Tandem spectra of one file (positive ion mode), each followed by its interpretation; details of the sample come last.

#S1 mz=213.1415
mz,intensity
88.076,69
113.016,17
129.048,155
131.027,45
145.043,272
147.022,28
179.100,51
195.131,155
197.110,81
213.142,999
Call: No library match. No confident formula. Losses from the precursor: H2O to 195.131. Observed at 4.0 min.

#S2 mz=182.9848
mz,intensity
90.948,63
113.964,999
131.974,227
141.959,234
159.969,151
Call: Likely inorganic or metal-containing ion. Observed at 4.2 min.

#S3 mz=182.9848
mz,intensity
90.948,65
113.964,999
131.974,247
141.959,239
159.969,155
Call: Likely inorganic or metal-containing ion. Observed at 4.8 min.

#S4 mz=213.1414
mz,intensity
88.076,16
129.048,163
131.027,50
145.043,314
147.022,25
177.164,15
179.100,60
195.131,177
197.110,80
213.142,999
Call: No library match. No confident formula. Losses from the precursor: H2O to 195.131. Observed at 5.0 min.

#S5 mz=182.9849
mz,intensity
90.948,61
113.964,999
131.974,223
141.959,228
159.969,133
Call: Likely inorganic or metal-containing ion. Observed at 5.4 min.

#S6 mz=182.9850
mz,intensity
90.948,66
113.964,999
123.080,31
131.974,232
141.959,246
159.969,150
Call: Likely inorganic or metal-containing ion. Observed at 6.6 min.

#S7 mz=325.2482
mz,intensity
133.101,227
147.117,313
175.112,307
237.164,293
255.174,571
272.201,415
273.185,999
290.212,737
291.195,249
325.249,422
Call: Best ion formula, uncertain: C18H33N2O3+. The call may need more than this one scan. Observed at 6.7 min.

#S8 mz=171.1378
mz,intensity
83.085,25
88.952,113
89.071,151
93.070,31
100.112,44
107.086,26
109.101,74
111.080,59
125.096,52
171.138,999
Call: C10H19O2+; most likely C10H18O2 as [M+H]+. No structure assigned. Observed at 6.7 min.

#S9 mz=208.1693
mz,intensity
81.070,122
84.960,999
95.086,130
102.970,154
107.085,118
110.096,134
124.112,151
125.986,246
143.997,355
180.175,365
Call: Best ion formula, uncertain: C13H22NO+. Much of the strong signal is not assigned to this ion. Observed at 7.2 min.

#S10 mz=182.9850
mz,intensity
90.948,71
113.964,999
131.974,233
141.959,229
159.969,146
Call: Likely inorganic or metal-containing ion. Observed at 7.3 min.

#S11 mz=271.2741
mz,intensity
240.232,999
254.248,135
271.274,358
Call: [M+H]+ of C16H34N2O; a weak lead is N-[3-(methylamino)propyl]dodecanamide, CCCCCCCCCCCC(=O)NCCCNC or something close to it. Observed at 8.0 min.
Possible structures for C16H34N2O [M+H]+ (probability): N-[3-(methylamino)propyl]dodecanamide, CCCCCCCCCCCC(=O)NCCCNC: 67%; not listed: 33%

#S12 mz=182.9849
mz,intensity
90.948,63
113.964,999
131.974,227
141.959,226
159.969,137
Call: Likely inorganic or metal-containing ion. Observed at 8.0 min.

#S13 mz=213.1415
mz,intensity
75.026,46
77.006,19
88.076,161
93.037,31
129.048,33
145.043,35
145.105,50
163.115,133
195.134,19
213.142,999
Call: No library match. No confident formula. Observed at 8.2 min.

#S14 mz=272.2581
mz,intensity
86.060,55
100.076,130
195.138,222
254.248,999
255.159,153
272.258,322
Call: Fragment formulas: 254.248 C16H32NO+, 100.076 C5H10NO+. C16H34NO2+; most likely C16H33NO2 as [M+H]+. No structure assigned. Observed at 8.3 min.
Possible structures for C16H33NO2 [M+H]+ (probability): CCCCCCCCCCCCN1CCOC(O)C1 (in silico): 11%; not listed: 89%

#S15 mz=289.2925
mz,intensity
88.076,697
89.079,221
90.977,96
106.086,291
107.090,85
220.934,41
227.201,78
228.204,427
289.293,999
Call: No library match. No confident formula. Fragments with one fitting formula: 88.076 C4H10NO+. Observed at 8.5 min.

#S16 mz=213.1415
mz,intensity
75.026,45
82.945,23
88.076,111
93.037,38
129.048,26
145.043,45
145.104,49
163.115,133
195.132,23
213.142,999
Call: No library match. No confident formula. Losses from the precursor: H2O to 195.132. Observed at 8.6 min.

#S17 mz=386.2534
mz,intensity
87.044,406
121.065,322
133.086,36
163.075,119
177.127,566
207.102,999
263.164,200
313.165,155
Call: [M+NH4]+ of C20H32O6, probably Cc1cc(CCC(=O)OCCOCCOCCO)cc(C(C)(C)C)c1O. Likely class: Benzene and substituted derivatives. Observed at 8.6 min.
Possible structures for C20H32O6 [M+NH4]+ (probability): Cc1cc(CCC(=O)OCCOCCOCCO)cc(C(C)(C)C)c1O: 80%; not listed: 20%

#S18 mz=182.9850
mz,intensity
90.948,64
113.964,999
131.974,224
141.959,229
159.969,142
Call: Likely inorganic or metal-containing ion. Observed at 8.9 min.

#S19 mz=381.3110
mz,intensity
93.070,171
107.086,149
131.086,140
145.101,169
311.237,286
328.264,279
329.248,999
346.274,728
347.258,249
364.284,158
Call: Best ion formula, uncertain: C22H41N2O3+. The call may need more than this one scan. Observed at 8.9 min.

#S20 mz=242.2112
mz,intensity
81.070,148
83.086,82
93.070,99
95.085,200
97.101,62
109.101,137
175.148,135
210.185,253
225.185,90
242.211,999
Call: Peaks explained: 210.185 C13H24NO+, 95.085 C7H11+, 81.070 C6H9+. [M+H]+ of C14H27NO2; a weak lead is methyl (Z)-13-aminotridec-8-enoate, COC(=O)CCCCCCC=CCCCCN or something close to it. Observed at 9.2 min.
Possible structures for C14H27NO2 [M+H]+ (probability): methyl (Z)-13-aminotridec-8-enoate, COC(=O)CCCCCCC=CCCCCN: 53%; not listed: 47%

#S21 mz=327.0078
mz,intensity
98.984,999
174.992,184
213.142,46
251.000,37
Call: C9H19Cl3O4P+; most likely C9H18Cl3O4P as [M+H]+. No structure assigned. A better scan would help confirm this. Observed at 9.2 min.
Possible structures for C9H18Cl3O4P [M+H]+ (probability): Tris(2-chloropropyl) phosphate, CC(Cl)COP(=O)(OCC(C)Cl)OCC(C)Cl: 16%; Tris(1-chloro-2-propyl)phosphate, CC(CCl)OP(=O)(OC(C)CCl)OC(C)CCl: 15%; not listed: 69%

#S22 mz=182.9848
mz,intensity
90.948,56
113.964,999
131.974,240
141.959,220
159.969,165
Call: Likely inorganic or metal-containing ion. Observed at 9.2 min.

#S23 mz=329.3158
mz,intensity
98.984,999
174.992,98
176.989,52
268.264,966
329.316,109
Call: C19H41N2O2+; most likely C19H40N2O2 as [M+H]+. No structure assigned. Observed at 9.3 min.

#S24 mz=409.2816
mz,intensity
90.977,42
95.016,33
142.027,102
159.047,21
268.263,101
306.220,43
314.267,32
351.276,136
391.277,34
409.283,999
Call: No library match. No confident formula. Losses from the precursor: C2H8NO4P to 268.263. Observed at 9.4 min.

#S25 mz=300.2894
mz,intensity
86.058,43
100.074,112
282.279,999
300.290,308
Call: Tentatively the lipid SPB 18:1;O2 (C18H37NO2, [M+H]+). Observed at 9.4 min.

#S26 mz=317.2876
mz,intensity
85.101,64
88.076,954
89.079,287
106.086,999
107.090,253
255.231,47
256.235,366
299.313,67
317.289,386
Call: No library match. No confident formula. Fragments with one fitting formula: 106.086 C4H12NO2+, 88.076 C4H10NO+, 85.101 C6H13+. Observed at 9.4 min.

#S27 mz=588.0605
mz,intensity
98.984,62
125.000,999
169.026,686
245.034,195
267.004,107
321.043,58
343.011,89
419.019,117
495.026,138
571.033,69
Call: Best ion formula, uncertain: C16H36Cl4NO9P2+. Likely class: Organic phosphoric acids and derivatives. Observed at 9.5 min.
Possible structures for C16H32Cl4O9P2 [M+NH4]+ (probability): CC(Cl)COP(=O)(OCCOCCOP(=O)(OCC(C)Cl)OCC(C)Cl)OCC(C)Cl: 18%; CC(CCl)OP(=O)(OCCOCCOP(=O)(OC(C)CCl)OC(C)CCl)OC(C)CCl: 13%; not listed: 69%

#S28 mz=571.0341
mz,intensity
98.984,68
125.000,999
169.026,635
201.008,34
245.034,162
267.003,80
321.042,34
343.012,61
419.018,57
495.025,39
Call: C16H33Cl4O9P2+; most likely C16H32Cl4O9P2 as [M+H]+. No structure assigned. Likely class: Organic phosphoric acids and derivatives. Observed at 9.5 min.
Possible structures for C16H32Cl4O9P2 [M+H]+ (probability): CC(Cl)COP(=O)(OCCOCCOP(=O)(OCC(C)Cl)OCC(C)Cl)OCC(C)Cl: 22%; CC(CCl)OP(=O)(OCCOCCOP(=O)(OC(C)CCl)OC(C)CCl)OC(C)CCl: 19%; O=P(OCCCCl)(OCCCCl)OCCOCCOP(=O)(OCCCCl)OCCCCl: 4%; not listed: 55%

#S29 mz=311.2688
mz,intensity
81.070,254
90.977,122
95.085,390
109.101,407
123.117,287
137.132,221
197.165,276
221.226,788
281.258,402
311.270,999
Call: Best ion formula, uncertain: C18H35N2O2+. Observed at 9.6 min.

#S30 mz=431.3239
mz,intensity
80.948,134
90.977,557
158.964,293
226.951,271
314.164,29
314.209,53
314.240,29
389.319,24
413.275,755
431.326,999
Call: Best ion formula, uncertain: C24H44N2NaO3+. Another ion of the same compound would help confirm this. Much of the strong signal is not assigned to this ion. Observed at 9.7 min.

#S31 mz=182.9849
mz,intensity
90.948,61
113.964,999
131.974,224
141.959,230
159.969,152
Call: Likely inorganic or metal-containing ion. Observed at 9.8 min.

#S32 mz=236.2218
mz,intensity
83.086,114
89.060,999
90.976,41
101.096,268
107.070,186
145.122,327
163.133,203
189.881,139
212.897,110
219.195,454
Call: [M+NH4]+ of C12H26O3, probably 1-[2-(2-butoxyethoxy)ethoxy]butane, CCCCOCCOCCOCCCC. Likely class: Organooxygen compounds. Observed at 9.8 min.
Possible structures for C12H26O3 [M+NH4]+ (probability): 1-[2-(2-butoxyethoxy)ethoxy]butane, CCCCOCCOCCOCCCC: 80%; not listed: 20%

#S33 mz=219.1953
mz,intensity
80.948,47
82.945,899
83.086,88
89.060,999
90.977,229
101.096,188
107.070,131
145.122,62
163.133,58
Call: Tentatively 1-[2-(2-butoxyethoxy)ethoxy]butane, CCCCOCCOCCOCCCC (C12H26O3, [M+H]+). Likely class: Organooxygen compounds. Observed at 9.8 min.
Possible structures for C12H26O3 [M+H]+ (probability): 1-[2-(2-butoxyethoxy)ethoxy]butane, CCCCOCCOCCOCCCC: 66%; not listed: 34%

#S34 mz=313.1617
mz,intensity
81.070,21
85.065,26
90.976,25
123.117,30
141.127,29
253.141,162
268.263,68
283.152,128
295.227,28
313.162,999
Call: C14H26NaO6+; most likely C14H26O6 as [M+Na]+. No structure assigned. Another ion of the same compound would help confirm this. Observed at 9.9 min.

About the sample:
Mass spectrometer: Q Exactive
Method: Q Exactive
Run type: blank
Study: 220420 CCEP2107JA EnvMetabOrbi
